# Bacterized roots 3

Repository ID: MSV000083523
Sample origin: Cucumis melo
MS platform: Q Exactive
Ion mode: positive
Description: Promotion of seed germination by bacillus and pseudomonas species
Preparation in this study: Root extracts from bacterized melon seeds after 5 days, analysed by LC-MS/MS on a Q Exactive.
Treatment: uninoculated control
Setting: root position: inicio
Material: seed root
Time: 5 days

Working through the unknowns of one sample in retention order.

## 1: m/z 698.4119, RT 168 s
95.0491 25 C6H7O+
95.0855 17 C7H11+
97.0650 25 C6H9O+
111.0805 55 C7H11O+
113.0599 23 C6H9O2+
123.0806 25 C8H11O+
137.0961 31 C9H13O+
139.0752 36 C8H11O2+
159.1168 22 C12H15+
165.0910 20 C10H13O2+
171.1167 20 C13H15+
173.1326 15 C13H17+
179.1067 13 C11H15O2+
215.1439 13 C15H19O+
267.1737 14 C19H23O+
285.1842 15 C19H25O2+
327.2323 14 C22H31O2+
371.2218 15 C23H31O4+
447.2892 30
465.3018 42
483.3107 100
501.3215 91 C30H45O6+
Interpretation: Ion formula C36H60NO12+; adduct and structure open. Likely class: Steroids and steroid derivatives.

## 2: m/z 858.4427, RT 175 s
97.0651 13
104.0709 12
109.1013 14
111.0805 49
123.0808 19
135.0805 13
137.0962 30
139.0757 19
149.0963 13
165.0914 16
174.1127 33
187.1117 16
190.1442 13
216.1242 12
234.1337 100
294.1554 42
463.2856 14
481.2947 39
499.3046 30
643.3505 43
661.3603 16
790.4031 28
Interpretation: Fragments with one fitting formula: 174.1127 C8H16NO3+, 165.0914 C10H13O2+, 149.0963 C10H13O+, 139.0757 C8H11O2+, 137.0962 C9H13O+, 135.0805 C9H11O+, 123.0808 C8H11O+, 111.0805 C7H11O+, 109.1013 C8H13+, 104.0709 C4H10NO2+, 97.0651 C6H9O+.

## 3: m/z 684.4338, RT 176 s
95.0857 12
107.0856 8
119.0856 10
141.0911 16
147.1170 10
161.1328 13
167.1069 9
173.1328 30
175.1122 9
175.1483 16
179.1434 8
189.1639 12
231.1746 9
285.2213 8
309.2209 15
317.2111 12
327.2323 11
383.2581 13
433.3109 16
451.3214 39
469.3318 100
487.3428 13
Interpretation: Ion C36H62NO11+, likely [M+NH4]+ of C36H58O11; structure open. Much of the strong signal is not assigned to this ion.

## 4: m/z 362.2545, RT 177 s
76.0395 35 C2H6NO2+
81.0702 65 C6H9+
93.0701 26 C7H9+
95.0856 59 C7H11+
107.0857 37 C8H11+
109.0650 27 C7H9O+
109.1013 58 C8H13+
119.0858 25 C9H11+
121.1012 45 C9H13+
123.0805 26 C8H11O+
125.0964 27 C8H13O+
135.1168 40 C10H15+
137.0963 39 C9H13O+
173.1176 27 C9H17O3+
233.1906 43 C16H25O+
243.1591 98 C13H23O4+
251.2012 65 C16H27O2+
273.1846 27 C18H25O2+ loss of H11NO4
291.1959 100 C18H27O3+ loss of H9NO3
309.2057 43 C18H29O4+ loss of 2 H2O + NH3
326.2326 39 C18H32NO4+ loss of 2 H2O
362.2536 36 precursor
Interpretation: Ion C18H36NO6+, likely [M+H]+ of C18H35NO6; structure open.
Structure candidates, most likely first: 14% O=C(O)CNC(=O)CCCCCCCC(O)C(O)CCCCCCO as [M+H]+ (in silico) | 9% delta14-10-PhytoF, CCC(O)C=CC1OC(C(O)CCCCCCCC(=O)O)CC1O as [M+NH4]+ | 5% delta14-9-PhytoF, CCC(O)C=CC(O)C1CC(O)C(CCCCCCCC(=O)O)O1 as [M+NH4]+ | 72% other

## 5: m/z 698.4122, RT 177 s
81.0702 76 C6H9+
95.0856 34 C7H11+
105.0700 23 C8H9+
107.0856 25 C8H11+
121.1013 29 C9H13+
135.0808 67 C9H11O+
141.0912 33 C8H13O2+
145.1015 25 C11H13+
147.1169 54 C11H15+
149.0966 41 C10H13O+
159.1172 32 C12H15+
161.1328 25 C12H17+
171.1167 41 C13H15+
175.1122 50 C12H15O+
189.1277 73 C13H17O+
325.2169 26 C22H29O2+
367.2270 25 C24H31O3+
385.2367 60 C24H33O4+
405.2783 22
447.2899 32
465.3016 100
483.3110 82
Interpretation: Ion C36H60NO12+, likely [M+NH4]+ of C36H56O12; structure open. Likely class: Steroids and steroid derivatives.
Structure candidates for C36H56O12 [M+NH4]+, most likely first: 7% CC(=CC1CC(C)(O)C2C(CC3(C)C4C(O)C=C5C(CC(OC6OC(CO)C(O)C(O)C6O)C(O)C5(C)C)C4(C)C(=O)CC23C)O1)CO | 6% CC(C)(O)C=CC(O)C(C)(O)C1C(O)CC2(C)C3CC=C4C(CC(OC5OC(CO)C(O)C(O)C5O)C(=O)C4(C)C)C3(C)C(=O)CC12C (in silico) | 87% other

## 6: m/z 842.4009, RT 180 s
97.0649 12 C6H9O+
111.0805 81 C7H11O+
123.0805 19 C8H11O+
135.0804 11 C9H11O+
137.0961 12 C9H13O+
139.0754 28 C8H11O2+
165.0912 21 C10H13O2+
174.0585 20 C7H12NO2S+
183.1171 12 C14H15+
187.1118 12 C13H15O+
189.1275 15 C13H17O+
323.2006 11 C22H27O2+
341.2112 12 C22H29O3+
369.2064 27 C23H29O4+
387.2171 25 C23H31O5+
463.2846 10 C30H39O4+
481.2952 53 C30H41O5+
499.3057 100 C30H43O6+
602.3151 18 C33H48NO7S+
620.3259 10
661.3588 17
680.3469 11 C35H54NO10S+
Interpretation: Tentative composition C41H64NO15S+.

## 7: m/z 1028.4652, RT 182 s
97.0649 18 C6H9O+
111.0806 100 C7H11O+
123.0805 28 C8H11O+
135.0806 16 C9H11O+
137.0962 19 C9H13O+
139.0755 35 C8H11O2+
145.0609 44 C5H9N2O3+
159.1171 15 C12H15+
162.0222 13 C5H8NO3S+
165.0913 29 C10H13O2+
177.0331 23
179.0487 14
183.1168 17 C14H15+
187.1120 15 C13H15O+
189.1276 19 C13H17O+
315.1964 14 C20H27O3+
323.2010 15
341.2119 14
369.2065 32
387.2172 23
481.2955 58
499.3060 67
Interpretation: Ion C48H74N3O19S+, likely [M+H]+ of C48H73N3O19S; structure open. Likely class: Steroids and steroid derivatives.

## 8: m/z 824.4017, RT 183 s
97.0652 17 C6H9O+
111.0806 78 C7H11O+
123.0806 20 C8H11O+
135.0805 11 C9H11O+
137.0963 14 C9H13O+
139.0754 29 C8H11O2+
145.0610 19 C5H9N2O3+
162.0224 20 C5H8NO3S+
165.0913 25 C10H13O2+
177.0333 15
179.0488 21
183.1172 18 C14H15+
231.0444 12
283.1697 11
315.1958 12 C20H27O3+
323.2001 12
341.2123 12 C22H29O3+
369.2067 34
387.2176 27
481.2953 61
499.3062 100
824.4008 35 precursor
Interpretation: Tentative composition C40H62N3O13S+.

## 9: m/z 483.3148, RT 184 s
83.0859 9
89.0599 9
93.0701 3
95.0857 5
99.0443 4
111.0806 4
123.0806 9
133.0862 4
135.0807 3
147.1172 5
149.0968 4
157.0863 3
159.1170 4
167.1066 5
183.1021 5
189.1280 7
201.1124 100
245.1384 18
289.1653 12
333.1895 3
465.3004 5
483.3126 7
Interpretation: Fragments with one fitting formula: 123.0806 C8H11O+, 95.0857 C7H11+, 89.0599 C4H9O2+, 83.0859 C6H11+.

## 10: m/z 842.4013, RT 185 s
97.0650 9 C6H9O+
111.0806 100 C7H11O+
123.0804 15 C8H11O+
135.0808 11 C9H11O+
139.0757 29 C8H11O2+
145.1014 10 C11H13+
165.0915 18 C10H13O2+
174.0581 12 C7H12NO2S+
175.1119 10 C12H15O+
187.1119 11 C13H15O+
189.1276 25 C13H17O+
281.1909 11 C20H25O+
283.1692 10 C19H23O2+
323.2004 10 C22H27O2+
341.2110 10 C22H29O3+
369.2073 26 C23H29O4+
387.2175 21 C23H31O5+
421.2745 10 C28H37O3+
463.2856 16 C30H39O4+
481.2953 65 C30H41O5+
499.3063 96 C30H43O6+
661.3587 74
Interpretation: Tentative composition C41H64NO15S+.

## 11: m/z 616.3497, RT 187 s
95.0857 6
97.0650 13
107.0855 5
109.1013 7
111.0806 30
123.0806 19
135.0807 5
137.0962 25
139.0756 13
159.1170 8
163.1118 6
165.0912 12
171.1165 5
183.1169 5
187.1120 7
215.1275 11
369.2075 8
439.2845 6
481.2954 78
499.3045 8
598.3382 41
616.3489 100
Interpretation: Mass differences fit H2O to 598.3382. Formula candidates: C34H50NO9+ (100% of fragment height). Assuming C34H50NO9+: fragment formulas: 598.3382 C34H48NO8+, 499.3045 C30H43O6+, 481.2954 C30H41O5+, 439.2845 C28H39O4+, 369.2075 C23H29O4+, 215.1275 C11H19O4+, 187.1120 C13H15O+, 183.1169 C14H15+, 171.1165 C13H15+, 165.0912 C10H13O2+, 163.1118 C11H15O+, 159.1170 C12H15+, 139.0756 C8H11O2+, 137.0962 C9H13O+, 135.0807 C9H11O+, 123.0806 C8H11O+, 111.0806 C7H11O+, 109.1013 C8H13+, 107.0855 C8H11+, 97.0650 C6H9O+, 95.0857 C7H11+.

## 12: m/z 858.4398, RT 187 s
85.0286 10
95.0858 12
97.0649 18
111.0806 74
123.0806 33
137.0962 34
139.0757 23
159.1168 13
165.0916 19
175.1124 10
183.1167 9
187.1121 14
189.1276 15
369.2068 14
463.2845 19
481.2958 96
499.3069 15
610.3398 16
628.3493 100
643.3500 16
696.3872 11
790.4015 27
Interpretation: Mass differences fit C6H10O5 to 696.3872. Fragments with one fitting formula: 165.0916 C10H13O2+, 159.1168 C12H15+, 139.0757 C8H11O2+, 137.0962 C9H13O+, 123.0806 C8H11O+, 111.0806 C7H11O+, 97.0649 C6H9O+, 95.0858 C7H11+, 85.0286 C4H5O2+.

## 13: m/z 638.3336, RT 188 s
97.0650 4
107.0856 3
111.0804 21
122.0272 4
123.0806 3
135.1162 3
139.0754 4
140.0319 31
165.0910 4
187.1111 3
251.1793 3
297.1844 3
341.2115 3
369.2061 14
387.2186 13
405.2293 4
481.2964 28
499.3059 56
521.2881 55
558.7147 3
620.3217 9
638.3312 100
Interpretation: Mass differences fit H2O to 620.3217. Formula candidates: C36H48NO9+ (92% of fragment height). Assuming C36H48NO9+: main product ions: 620.3217 C36H46NO8+, 521.2881 C32H41O6+, 499.3059 C30H43O6+, 481.2964 C30H41O5+, 369.2061 C23H29O4+, 341.2115 C22H29O3+, 297.1844 C20H25O2+, 251.1793 C19H23+, 187.1111 C13H15O+, 165.0910 C10H13O2+, 139.0754 C8H11O2+, 135.1162 C10H15+, 123.0806 C8H11O+, 111.0804 C7H11O+, 107.0856 C8H11+, 97.0650 C6H9O+.

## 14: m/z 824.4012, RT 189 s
93.0702 5 C7H9+
97.0651 9 C6H9O+
109.1007 5 C8H13+
111.0806 50 C7H11O+
123.0806 21 C8H11O+
137.0965 9 C9H13O+
139.0752 15 C8H11O2+
145.0607 9 C5H9N2O3+
162.0217 5 C5H8NO3S+
165.0910 9 C10H13O2+
179.0490 9
183.1161 7 C14H15+
241.1621 5 C14H25OS+
265.1580 8
283.1696 5
315.1949 6 C20H27O3+
343.1899 6
369.2066 29
387.2188 24
481.2944 43
499.3054 100
824.3928 9 precursor
Interpretation: Tentative composition C40H62N3O13S+.

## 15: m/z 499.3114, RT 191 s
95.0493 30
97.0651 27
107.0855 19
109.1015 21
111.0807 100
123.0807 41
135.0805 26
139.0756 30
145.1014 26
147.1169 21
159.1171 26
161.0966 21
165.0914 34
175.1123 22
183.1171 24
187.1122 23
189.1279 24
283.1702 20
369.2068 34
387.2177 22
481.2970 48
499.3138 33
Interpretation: Fragments with one fitting formula: 165.0914 C10H13O2+, 159.1171 C12H15+, 147.1169 C11H15+, 145.1014 C11H13+, 135.0805 C9H11O+, 123.0807 C8H11O+, 111.0807 C7H11O+, 109.1015 C8H13+, 107.0855 C8H11+, 97.0651 C6H9O+, 95.0493 C6H7O+. Formula candidates: C27H47O6S+ (86% of fragment height).

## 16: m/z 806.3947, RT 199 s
87.0442 17 C4H7O2+
89.0599 25 C4H9O2+
94.0057 4
95.0494 4 C6H7O+
99.0442 5 C5H7O2+
103.0393 11 C4H7O3+
111.0447 6 C6H7O2+
125.0967 6 C8H13O+
133.0859 21 C6H13O3+
155.0703 8 C8H11O3+
162.0219 9
201.1123 33 C10H17O4+
202.1152 7
215.1281 100 C11H19O4+
259.1556 11 C14H22NNaO2+•
303.1796 7 C15H27O6+
385.8127 6
447.1284 6
597.8398 5
677.3503 9 C34H54NaO12+
Interpretation: Tentative composition C39H61NNaO15+. This ion alone may not settle the call.

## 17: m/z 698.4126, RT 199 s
95.0857 11 C7H11+
105.0701 13 C8H9+
107.0855 11 C8H11+
135.0806 16 C9H11O+
141.0911 20 C8H13O2+
145.1014 16 C11H13+
147.1169 50 C11H15+
149.0963 15 C10H13O+
159.1170 11 C12H15+
171.1169 15 C13H15+
175.1120 13 C12H15O+
189.1275 46 C13H17O+
263.1791 12 C20H23+
305.1903 10 C22H25O+
323.2009 13 C22H27O2+
397.2373 19
405.2793 23
423.2894 24
447.2906 21
465.3005 61
483.3111 100
501.3218 34 C30H45O6+
Interpretation: Ion formula C36H60NO12+; adduct and structure open.

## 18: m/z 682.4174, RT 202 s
95.0856 15 C7H11+
97.0649 17 C6H9O+
109.1013 20 C8H13+
111.0805 85 C7H11O+
112.0838 18
123.0805 24 C8H11O+
135.0805 17 C9H11O+
137.0962 15 C9H13O+
139.0755 30 C8H11O2+
145.1012 16 C11H13+
165.0912 23 C10H13O2+
189.1279 20 C13H17O+
325.2148 19
369.2051 22 C23H29O4+
385.2379 32 C24H33O4+
387.2151 23
481.2959 35
483.3019 39
499.3060 81
500.3092 32
501.3125 100
604.3185 15
Interpretation: Ion C36H60NO11+, likely [M+NH4]+ of C36H56O11; structure open. Likely class: Steroids and steroid derivatives. This scan alone may not settle the call.

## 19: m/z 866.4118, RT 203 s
97.0649 13 C6H9O+
109.1014 9 C8H13+
111.0806 65 C7H11O+
123.0806 17 C8H11O+
135.0805 12 C9H11O+
137.0962 13 C9H13O+
139.0755 26 C8H11O2+
145.0609 17 C5H9N2O3+
162.0220 9 C5H8NO3S+
165.0913 19 C10H13O2+
179.0486 9
183.1171 11 C14H15+
187.1120 10 C13H15O+
189.1276 10 C13H17O+
283.1689 12
315.1961 12 C20H27O3+
323.2014 12
341.2116 14
369.2065 31
387.2171 28
481.2953 60
499.3060 100
Interpretation: Tentative composition C42H64N3O14S+.
Structure candidates for C42H63N3O14S [M+H]+, most likely first: 15% CC(=O)OC(C)(C)C(CC(=O)C(C)(O)C1C(O)CC2(C)C3CC=C4C(CC(O)C(=O)C4(C)C)C3(C)C(=O)CC12C)SCC(NC(=O)CCC(N)C(=O)O)C(=O)NCC(=O)O (in silico) | 85% other

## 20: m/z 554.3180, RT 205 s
83.0494 5 C5H7O+
87.0443 7 C4H7O2+
89.0600 5 C4H9O2+
97.1012 6 C7H13+
99.0443 4 C5H7O2+
107.0855 2
111.0441 11 C6H7O2+
125.0961 6 C8H13O+
133.0858 3
155.0707 3
189.1123 2
197.1176 4 C11H17O3+
215.1282 100 C11H19O4+
257.1390 5 C13H21O5+
259.1542 14 C13H23O5+
301.1650 3
303.1801 9 C15H27O6+
343.1759 3
345.1924 2
431.2296 3
475.2550 3
519.2805 29 C25H43O11+ loss of H2O + NH3
Interpretation: Ion C25H48NO12+, likely [M+NH4]+ of C25H44O12; structure open. Likely class: Carboxylic acids and derivatives.

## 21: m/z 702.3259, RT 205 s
111.0804 4
521.2874 18
523.3030 100
573.4871 2
642.3085 11 C33H49NNaO8S+ loss of C2H4O2
702.3294 30 precursor
Interpretation: Tentative composition C35H53NNaO10S+.

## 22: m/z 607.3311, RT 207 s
95.0493 100 C6H7O+
97.0286 71 C5H5O2+
97.0651 21 C6H9O+
105.0701 24 C8H9+
107.0857 25 C8H11+
119.0856 33 C9H11+
121.1012 21 C9H13+
133.1013 35 C10H13+
135.0806 48 C9H11O+
145.1012 20 C11H13+
149.0963 33 C10H13O+
157.1015 26 C12H13+
159.1171 26 C12H15+
161.0963 74 C11H13O+
171.1170 26 C13H15+
175.1120 33 C12H15O+
203.1435 24 C14H19O+
229.0862 25 C14H13O3+
241.1589 21 C17H21O+
445.2741 21
577.3169 68
607.3298 93 precursor
Interpretation: Ion C27H52NaO13+, likely [M+Na]+ of C27H52O13; structure open. This ion alone may not settle the call.
